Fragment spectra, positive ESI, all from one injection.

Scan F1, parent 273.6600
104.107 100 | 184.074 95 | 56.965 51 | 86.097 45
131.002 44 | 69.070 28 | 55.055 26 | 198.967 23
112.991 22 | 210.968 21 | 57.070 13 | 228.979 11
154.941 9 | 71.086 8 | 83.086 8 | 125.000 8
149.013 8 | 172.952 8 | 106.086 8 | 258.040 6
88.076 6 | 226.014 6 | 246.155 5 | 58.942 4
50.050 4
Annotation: By mass alone: 71.086 C5H11+, 69.070 C5H9+, 57.070 C4H9+, 55.055 C4H7+. RT 6.6 min.

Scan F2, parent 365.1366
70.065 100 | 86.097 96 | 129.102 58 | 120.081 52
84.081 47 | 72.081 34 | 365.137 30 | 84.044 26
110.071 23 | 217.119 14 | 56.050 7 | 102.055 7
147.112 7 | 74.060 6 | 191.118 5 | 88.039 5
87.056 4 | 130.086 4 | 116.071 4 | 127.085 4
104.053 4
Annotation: By mass alone: 147.112 C6H15N2O2+, 129.102 C6H13N2O+, 120.081 C8H10N+, 110.071 C5H8N3+, 102.055 C4H8NO2+, 86.097 C5H12N+, 84.081 C5H10N+, 84.044 C4H6NO+, 74.060 C3H8NO+, 72.081 C4H10N+, 70.065 C4H8N+, 56.050 C3H6N+. RT 2.0 min.

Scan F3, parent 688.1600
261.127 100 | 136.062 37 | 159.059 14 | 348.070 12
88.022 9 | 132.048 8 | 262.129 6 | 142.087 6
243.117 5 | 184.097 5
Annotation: By mass alone: 142.087 C7H12NO2+, 136.062 C5H6N5+. RT 0.5 min.

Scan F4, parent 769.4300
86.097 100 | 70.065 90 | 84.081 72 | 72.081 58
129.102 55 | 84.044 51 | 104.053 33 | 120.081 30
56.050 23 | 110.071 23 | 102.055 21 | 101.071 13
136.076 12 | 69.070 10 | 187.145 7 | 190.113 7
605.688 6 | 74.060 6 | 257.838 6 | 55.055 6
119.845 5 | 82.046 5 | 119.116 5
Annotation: By mass alone: 136.076 C8H10NO+, 129.102 C6H13N2O+, 120.081 C8H10N+, 110.071 C5H8N3+, 102.055 C4H8NO2+, 101.071 C4H9N2O+, 86.097 C5H12N+, 84.081 C5H10N+, 84.044 C4H6NO+, 74.060 C3H8NO+, 72.081 C4H10N+, 70.065 C4H8N+, 69.070 C5H9+, 56.050 C3H6N+, 55.055 C4H7+. RT 5.1 min.

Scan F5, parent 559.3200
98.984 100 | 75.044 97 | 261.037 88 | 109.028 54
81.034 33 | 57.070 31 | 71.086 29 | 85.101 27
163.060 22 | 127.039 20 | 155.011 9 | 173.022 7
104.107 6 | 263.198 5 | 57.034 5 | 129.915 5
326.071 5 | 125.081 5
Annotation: By mass alone: 163.060 C6H11O5+, 127.039 C6H7O3+, 109.028 C6H5O2+, 104.107 C5H14NO+, 85.101 C6H13+, 81.034 C5H5O+, 75.044 C3H7O2+, 71.086 C5H11+, 57.070 C4H9+, 57.034 C3H5O+. RT 6.4 min.

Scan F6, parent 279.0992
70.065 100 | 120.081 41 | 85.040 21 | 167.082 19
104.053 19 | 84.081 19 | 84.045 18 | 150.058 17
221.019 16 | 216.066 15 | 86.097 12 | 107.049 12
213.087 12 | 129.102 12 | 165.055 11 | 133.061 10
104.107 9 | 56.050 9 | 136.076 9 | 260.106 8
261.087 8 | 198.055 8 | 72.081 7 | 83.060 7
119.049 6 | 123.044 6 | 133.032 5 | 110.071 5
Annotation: By mass alone: 167.082 C8H11N2O2+, 136.076 C8H10NO+, 129.102 C6H13N2O+, 123.044 C7H7O2+, 120.081 C8H10N+, 107.049 C7H7O+, 104.107 C5H14NO+, 86.097 C5H12N+, 85.040 C3H5N2O+, 84.081 C5H10N+, 84.045 C4H6NO+, 83.060 C4H7N2+, 72.081 C4H10N+, 70.065 C4H8N+, 56.050 C3H6N+. RT 0.4 min.

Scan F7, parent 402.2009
86.097 100 "C5H12N+" | 402.200 94 "precursor" | 72.081 76 "C4H10N+" | 70.065 66 "C4H8N+"
110.071 39 "C5H8N3+" | 120.081 31 "C8H10N+" | 84.081 30 "C5H10N+" | 129.102 27 "C6H13N2O+"
358.174 15 "C17H25N3NaO4+ (loss of C2H4O)" | 84.044 9 "C4H6NO+" | 173.128 8 "C8H17N2O2+" | 55.055 8 "C4H7+"
301.151 7 "C15H22N2NaO3+ (loss of C4H7NO2)" | 69.070 6 "C5H9+" | 136.076 6 "C8H10NO+" | 60.045 6 "C2H6NO+"
143.118 6 "C7H15N2O+" | 258.159 6
Annotation: Ion formula probably C19H29N3NaO5+. Another ion of the same compound would help confirm this. RT 3.1 min.

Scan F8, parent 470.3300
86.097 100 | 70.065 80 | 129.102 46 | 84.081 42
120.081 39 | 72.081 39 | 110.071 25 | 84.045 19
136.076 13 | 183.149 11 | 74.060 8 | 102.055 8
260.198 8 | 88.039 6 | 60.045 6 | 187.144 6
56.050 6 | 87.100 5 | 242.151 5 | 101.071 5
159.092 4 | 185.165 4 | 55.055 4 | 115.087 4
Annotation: By mass alone: 136.076 C8H10NO+, 129.102 C6H13N2O+, 120.081 C8H10N+, 110.071 C5H8N3+, 102.055 C4H8NO2+, 88.039 C3H6NO2+, 86.097 C5H12N+, 84.081 C5H10N+, 84.045 C4H6NO+, 74.060 C3H8NO+, 72.081 C4H10N+, 70.065 C4H8N+, 60.045 C2H6NO+, 56.050 C3H6N+. RT 3.1 min.

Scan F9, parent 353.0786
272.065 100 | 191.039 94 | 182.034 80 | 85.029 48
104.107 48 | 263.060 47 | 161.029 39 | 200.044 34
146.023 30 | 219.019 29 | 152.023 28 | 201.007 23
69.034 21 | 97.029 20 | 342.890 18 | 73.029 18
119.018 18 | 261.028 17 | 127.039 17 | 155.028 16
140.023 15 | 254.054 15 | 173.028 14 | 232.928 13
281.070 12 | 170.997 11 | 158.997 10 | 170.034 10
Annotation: By mass alone: 127.039 C6H7O3+, 104.107 C5H14NO+, 97.029 C5H5O2+, 85.029 C4H5O2+, 73.029 C3H5O2+, 69.034 C4H5O+. RT 0.2 min.

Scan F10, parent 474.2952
431.253 100 "C20H41NaO6P+ (loss of C2H5N)" | 176.993 32 "C3H7NaO5P+" | 474.292 14 "precursor" | 451.042 8
347.915 7 | 132.136 7 | 133.868 6 | 172.950 6
123.875 6 | 163.108 5 | 55.055 4 "C4H7+"
Annotation: Ion formula probably C22H46NNaO6P+. RT 6.7 min.

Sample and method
Species: Mus musculus
Acquired on: Q Exactive
Sample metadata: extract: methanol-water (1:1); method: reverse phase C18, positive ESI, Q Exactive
Project: ABX 3D Mouse Plates 1-16
MassIVE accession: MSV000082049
